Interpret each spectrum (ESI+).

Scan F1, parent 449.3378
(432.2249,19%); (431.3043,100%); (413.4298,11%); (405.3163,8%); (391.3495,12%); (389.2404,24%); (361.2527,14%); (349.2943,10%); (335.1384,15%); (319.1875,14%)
Tentative composition C26H45N2O4+. It comes off at 11.5 min.

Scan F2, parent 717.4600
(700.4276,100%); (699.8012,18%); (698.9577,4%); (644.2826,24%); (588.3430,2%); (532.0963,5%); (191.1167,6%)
Tentative composition C42H61N4O6+. This scan alone may not settle the call. It comes off at 10.8 min.

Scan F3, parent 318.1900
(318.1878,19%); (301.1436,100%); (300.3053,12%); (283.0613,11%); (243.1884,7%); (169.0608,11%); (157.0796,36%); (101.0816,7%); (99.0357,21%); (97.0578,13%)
Ion formula C15H28NO6+; adduct and structure open. This scan alone may not settle the call. Much of the strong signal is not assigned to this ion. It comes off at 11.2 min.

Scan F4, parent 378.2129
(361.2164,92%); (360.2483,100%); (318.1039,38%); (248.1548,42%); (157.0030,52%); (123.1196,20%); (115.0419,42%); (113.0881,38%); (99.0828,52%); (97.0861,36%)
No annotation. It comes off at 11.4 min.

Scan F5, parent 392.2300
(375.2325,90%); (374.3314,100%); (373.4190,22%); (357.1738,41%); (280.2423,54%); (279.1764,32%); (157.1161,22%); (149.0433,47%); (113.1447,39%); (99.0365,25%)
Not annotated. It comes off at 10.7 min.

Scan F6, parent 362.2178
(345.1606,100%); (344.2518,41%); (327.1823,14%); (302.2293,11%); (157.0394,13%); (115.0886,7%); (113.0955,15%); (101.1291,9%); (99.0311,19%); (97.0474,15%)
Ion formula C17H32NO7+; adduct and structure open. This scan alone may not settle the call. It comes off at 11.6 min.

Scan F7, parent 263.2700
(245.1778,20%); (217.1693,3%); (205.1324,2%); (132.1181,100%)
Tentative composition C14H35N2O2+. This scan alone may not settle the call. Much of the strong signal is not assigned to this ion. It comes off at 11.5 min.

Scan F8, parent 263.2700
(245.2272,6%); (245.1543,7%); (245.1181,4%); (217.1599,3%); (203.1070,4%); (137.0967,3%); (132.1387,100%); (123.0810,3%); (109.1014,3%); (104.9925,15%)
Tentative composition C14H35N2O2+. It comes off at 10.8 min.
Peak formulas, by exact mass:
- 132.1387 C7H18NO+

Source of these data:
MS platform: LTQ Velos ETD
Study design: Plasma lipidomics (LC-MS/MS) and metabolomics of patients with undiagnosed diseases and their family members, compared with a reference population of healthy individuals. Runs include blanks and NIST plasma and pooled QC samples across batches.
Run type: pooled QC
Method: LC-MS/MS lipidomics, positive mode
Title: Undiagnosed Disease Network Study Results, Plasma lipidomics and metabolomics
